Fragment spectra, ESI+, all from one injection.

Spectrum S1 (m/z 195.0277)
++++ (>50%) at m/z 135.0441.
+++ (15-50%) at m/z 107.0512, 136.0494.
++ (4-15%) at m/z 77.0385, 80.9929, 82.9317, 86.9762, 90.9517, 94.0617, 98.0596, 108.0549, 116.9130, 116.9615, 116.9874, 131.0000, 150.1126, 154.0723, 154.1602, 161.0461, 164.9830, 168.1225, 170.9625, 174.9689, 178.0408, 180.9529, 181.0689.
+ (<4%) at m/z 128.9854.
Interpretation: Low-mass fragments fit 77.0385 C6H5+. No formula scored well. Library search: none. tR 1.2 min.

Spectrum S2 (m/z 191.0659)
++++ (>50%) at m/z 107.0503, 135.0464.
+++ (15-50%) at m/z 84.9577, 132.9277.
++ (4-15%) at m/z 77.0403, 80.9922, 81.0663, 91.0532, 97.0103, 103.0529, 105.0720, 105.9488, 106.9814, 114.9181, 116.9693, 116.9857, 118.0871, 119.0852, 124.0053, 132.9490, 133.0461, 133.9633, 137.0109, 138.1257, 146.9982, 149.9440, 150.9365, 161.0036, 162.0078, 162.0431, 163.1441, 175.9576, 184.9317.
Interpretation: Low-mass fragments fit 119.0852 C9H11+. No formula scored well. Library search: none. tR 2.6 min.

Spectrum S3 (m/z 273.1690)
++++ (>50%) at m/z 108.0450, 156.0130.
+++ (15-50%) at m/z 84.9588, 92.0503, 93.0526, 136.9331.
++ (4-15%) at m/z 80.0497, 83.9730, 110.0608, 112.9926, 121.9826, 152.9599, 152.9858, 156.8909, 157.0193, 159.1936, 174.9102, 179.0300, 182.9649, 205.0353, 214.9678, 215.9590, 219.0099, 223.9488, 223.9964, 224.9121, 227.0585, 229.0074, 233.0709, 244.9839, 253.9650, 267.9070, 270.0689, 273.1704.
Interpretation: Low-mass fragments fit 110.0608 C6H8NO+, 108.0450 C6H6NO+, 92.0503 C6H6N+, 80.0497 C5H6N+. No formula scored well. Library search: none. tR 2.8 min.

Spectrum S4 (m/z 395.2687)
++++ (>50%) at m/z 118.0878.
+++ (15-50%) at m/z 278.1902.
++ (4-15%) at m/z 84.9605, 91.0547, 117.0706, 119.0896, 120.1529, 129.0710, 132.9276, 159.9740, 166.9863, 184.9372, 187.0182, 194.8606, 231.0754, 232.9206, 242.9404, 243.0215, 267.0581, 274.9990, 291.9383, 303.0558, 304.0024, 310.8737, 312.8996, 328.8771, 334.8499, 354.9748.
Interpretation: Low-mass fragments fit 117.0706 C9H9+, 91.0547 C7H7+. No formula scored well. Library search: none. tR 3.7 min.

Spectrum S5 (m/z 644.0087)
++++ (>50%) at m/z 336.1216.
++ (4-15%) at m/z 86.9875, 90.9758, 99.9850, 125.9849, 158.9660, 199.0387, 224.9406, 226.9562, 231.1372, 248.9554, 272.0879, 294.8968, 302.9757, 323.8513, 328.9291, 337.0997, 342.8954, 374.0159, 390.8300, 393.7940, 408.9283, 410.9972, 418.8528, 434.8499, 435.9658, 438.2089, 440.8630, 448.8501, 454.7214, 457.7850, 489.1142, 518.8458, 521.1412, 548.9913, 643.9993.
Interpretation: Reads as inorganic or metal-containing ion. (p = 0.65). tR 5.5 min.

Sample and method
Instrument: maXis
Sample: run type: pooled QC; method: polar C18 reverse phase, positive ESI, maXis Q-ToF
Dataset: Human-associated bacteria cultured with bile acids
